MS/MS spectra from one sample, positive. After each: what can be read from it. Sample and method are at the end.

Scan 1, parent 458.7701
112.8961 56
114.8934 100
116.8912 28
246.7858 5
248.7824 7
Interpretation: Reads as inorganic or metal-containing ion. Observed at 0.6 min.

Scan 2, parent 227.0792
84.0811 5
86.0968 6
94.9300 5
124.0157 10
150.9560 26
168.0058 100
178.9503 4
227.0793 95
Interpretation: Precursor loses C3H9N to 168.0058. Low-mass fragments fit 86.0968 C5H12N+. Observed at 0.7 min.

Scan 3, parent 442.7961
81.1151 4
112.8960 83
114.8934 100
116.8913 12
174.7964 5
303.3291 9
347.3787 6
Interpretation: Reads as inorganic or metal-containing ion. Observed at 0.6 min.

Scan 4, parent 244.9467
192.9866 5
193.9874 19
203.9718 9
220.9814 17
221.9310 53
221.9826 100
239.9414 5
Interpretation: Reads as inorganic or metal-containing ion. Observed at 0.5 min.

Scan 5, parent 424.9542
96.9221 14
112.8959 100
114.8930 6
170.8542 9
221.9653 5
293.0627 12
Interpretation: Reads as inorganic or metal-containing ion. Observed at 0.7 min.

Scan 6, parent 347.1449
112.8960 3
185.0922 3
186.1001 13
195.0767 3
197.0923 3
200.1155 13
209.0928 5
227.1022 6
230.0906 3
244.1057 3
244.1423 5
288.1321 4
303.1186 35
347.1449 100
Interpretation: Likely Porphyra-334, COC1=C(NC(C(=O)O)C(C)O)CC(O)(CO)CC1=NCC(=O)O (C14H22N2O8, [M+H]+). Observed at 0.7 min.
Structure candidates for C14H22N2O8 [M+H]+, most likely first: Porphyra-334, COC1=C(NC(C(=O)O)C(C)O)CC(O)(CO)CC1=NCC(=O)O 0.80 | not listed 0.20
Assigned peaks: 347.1449 = C14H23N2O8+ (precursor) | 303.1186 = C12H19N2O7+ loss of C2H4O | 288.1321 = C12H20N2O6+• | 209.0928 = C10H13N2O3+ | 197.0923 = C9H13N2O3+ | 195.0767 = C9H11N2O3+ | 185.0922 = C8H13N2O3+

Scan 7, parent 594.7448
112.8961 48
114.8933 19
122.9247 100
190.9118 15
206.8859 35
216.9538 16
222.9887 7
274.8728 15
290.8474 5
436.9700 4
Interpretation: Reads as inorganic or metal-containing ion. Observed at 0.6 min.

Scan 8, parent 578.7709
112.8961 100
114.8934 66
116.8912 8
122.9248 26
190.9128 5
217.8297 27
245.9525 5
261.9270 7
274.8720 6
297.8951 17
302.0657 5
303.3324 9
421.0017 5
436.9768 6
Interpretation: Reads as inorganic or metal-containing ion. Observed at 0.6 min.

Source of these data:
Source: Palmaria palmata
Acquired on: Q Exactive HF
Preparation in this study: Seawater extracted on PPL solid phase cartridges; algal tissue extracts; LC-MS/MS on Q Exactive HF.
Setting: kelp forest site 2
Material: algal tissue extract
Project: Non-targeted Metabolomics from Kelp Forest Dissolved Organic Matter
